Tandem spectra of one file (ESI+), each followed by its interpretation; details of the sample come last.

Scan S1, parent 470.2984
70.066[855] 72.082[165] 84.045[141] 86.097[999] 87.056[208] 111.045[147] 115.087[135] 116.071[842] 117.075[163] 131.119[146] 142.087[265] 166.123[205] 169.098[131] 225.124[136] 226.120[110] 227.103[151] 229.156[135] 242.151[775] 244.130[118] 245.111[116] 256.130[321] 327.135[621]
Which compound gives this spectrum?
Low-mass fragments fit 169.098 C8H13N2O2+, 166.123 C10H16NO+, 142.087 C7H12NO2+, 131.119 C6H15N2O+, 116.071 C5H10NO2+, 115.087 C5H11N2O+, 111.045 C6H7O2+, 87.056 C3H7N2O+, 86.097 C5H12N+, 84.045 C4H6NO+, 72.082 C4H10N+, 70.066 C4H8N+. Eluted at 8.0 min.

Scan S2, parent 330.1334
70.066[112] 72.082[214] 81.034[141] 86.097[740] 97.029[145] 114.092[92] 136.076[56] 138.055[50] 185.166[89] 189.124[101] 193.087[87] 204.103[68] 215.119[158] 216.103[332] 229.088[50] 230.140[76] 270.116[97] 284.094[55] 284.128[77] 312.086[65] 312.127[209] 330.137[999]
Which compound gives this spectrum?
Low-mass fragments fit 138.055 C7H8NO2+, 136.076 C8H10NO+, 114.092 C6H12NO+, 97.029 C5H5O2+, 86.097 C5H12N+, 81.034 C5H5O+, 72.082 C4H10N+, 70.066 C4H8N+. Eluted at 8.0 min.

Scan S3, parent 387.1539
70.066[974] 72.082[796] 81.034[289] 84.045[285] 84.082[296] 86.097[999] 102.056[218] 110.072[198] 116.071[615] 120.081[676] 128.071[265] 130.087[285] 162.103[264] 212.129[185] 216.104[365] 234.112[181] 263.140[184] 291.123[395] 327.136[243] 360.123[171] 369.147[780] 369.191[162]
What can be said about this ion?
Low-mass fragments fit 162.103 C9H12N3+, 130.087 C6H12NO2+, 128.071 C6H10NO2+, 120.081 C8H10N+, 116.071 C5H10NO2+, 110.072 C5H8N3+, 102.056 C4H8NO2+, 86.097 C5H12N+, 84.082 C5H10N+, 84.045 C4H6NO+, 81.034 C5H5O+, 72.082 C4H10N+, 70.066 C4H8N+. Eluted at 8.0 min.

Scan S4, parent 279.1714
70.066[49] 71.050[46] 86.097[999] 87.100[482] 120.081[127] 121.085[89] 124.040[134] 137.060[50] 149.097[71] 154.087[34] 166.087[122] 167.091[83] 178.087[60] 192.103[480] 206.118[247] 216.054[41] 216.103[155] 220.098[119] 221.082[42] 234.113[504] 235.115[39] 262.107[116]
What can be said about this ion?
Low-mass fragments fit 149.097 C10H13O+, 124.040 C6H6NO2+, 120.081 C8H10N+, 86.097 C5H12N+. Eluted at 8.0 min.

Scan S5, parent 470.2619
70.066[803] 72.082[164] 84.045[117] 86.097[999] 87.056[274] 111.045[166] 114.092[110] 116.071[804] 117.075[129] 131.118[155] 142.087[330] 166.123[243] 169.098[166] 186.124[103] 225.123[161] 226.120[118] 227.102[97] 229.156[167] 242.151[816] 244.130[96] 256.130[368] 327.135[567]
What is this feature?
Low-mass fragments fit 166.123 C10H16NO+, 142.087 C7H12NO2+, 131.118 C6H15N2O+, 116.071 C5H10NO2+, 114.092 C6H12NO+, 111.045 C6H7O2+, 87.056 C3H7N2O+, 86.097 C5H12N+, 84.045 C4H6NO+, 72.082 C4H10N+, 70.066 C4H8N+. Eluted at 8.0 min.

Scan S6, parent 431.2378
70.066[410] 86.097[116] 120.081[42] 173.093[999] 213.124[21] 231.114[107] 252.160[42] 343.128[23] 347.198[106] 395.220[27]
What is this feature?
Candidate ion formulas, none certain: C19H32N6NaO4+ 0.58; C20H35N2O8+ 0.22. If right, neutral C19H32N6O4, [M+Na]+. Assuming C19H32N6NaO4+: fragments: 252.160 C14H22NO3+, 231.114 C13H15N2O2+, 173.093 C7H13N2O3+, 120.081 C8H10N+, 86.097 C5H12N+, 70.066 C4H8N+. Eluted at 8.0 min.

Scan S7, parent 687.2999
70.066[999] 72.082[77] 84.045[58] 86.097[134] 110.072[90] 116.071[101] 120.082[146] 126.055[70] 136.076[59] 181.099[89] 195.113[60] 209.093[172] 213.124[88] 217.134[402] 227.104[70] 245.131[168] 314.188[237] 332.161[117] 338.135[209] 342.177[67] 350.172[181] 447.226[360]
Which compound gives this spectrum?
Low-mass fragments fit 126.055 C6H8NO2+, 120.082 C8H10N+, 116.071 C5H10NO2+, 110.072 C5H8N3+, 86.097 C5H12N+, 84.045 C4H6NO+, 72.082 C4H10N+, 70.066 C4H8N+. Eluted at 8.0 min.

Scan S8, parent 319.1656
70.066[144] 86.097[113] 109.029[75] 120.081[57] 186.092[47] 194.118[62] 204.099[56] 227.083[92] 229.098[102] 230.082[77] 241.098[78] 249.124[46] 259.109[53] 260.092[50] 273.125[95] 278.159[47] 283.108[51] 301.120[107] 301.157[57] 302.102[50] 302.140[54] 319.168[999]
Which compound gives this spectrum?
Likely formula C17H22N2O4 ([M+H]+, ion C17H23N2O4+). Eluted at 8.0 min.
Peaks:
  70.066 = C4H8N+
  86.097 = C5H12N+
  109.029 = C6H5O2+
  120.081 = C8H10N+ (loss of C9H13NO4)
  186.092 = C12H12NO+ (loss of C5H11NO3)
  194.118 = C11H16NO2+ (loss of C6H7NO2)
  229.098 = C13H13N2O2+ (loss of C4H10O2)
  230.082 = C13H12NO3+ (loss of C4H11NO)
  241.098 = C14H13N2O2+ (loss of C3H10O2)
  249.124 = C13H17N2O3+ (loss of C4H6O)
  259.109 = C14H15N2O3+ (loss of C3H8O)
  260.092 = C14H14NO4+ (loss of C3H9N)
  273.125 = C15H17N2O3+ (loss of C2H6O)
  302.140 = C17H20NO4+ (loss of NH3)
  319.168 = C17H23N2O4+ precursor

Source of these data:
Source given for the study: cereal vinegar sediment (food)
Instrument: Q Exactive HF-X
Preparation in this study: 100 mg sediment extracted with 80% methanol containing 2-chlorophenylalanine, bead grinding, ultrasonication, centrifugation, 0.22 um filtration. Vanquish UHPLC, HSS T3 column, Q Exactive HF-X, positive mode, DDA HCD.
Extract: 80% methanol
Method: positive mode, HSS T3, Q Exactive HF-X
Material: cereal vinegar sediment
Data set: LC-MS raw data for cereal vinegar sediments
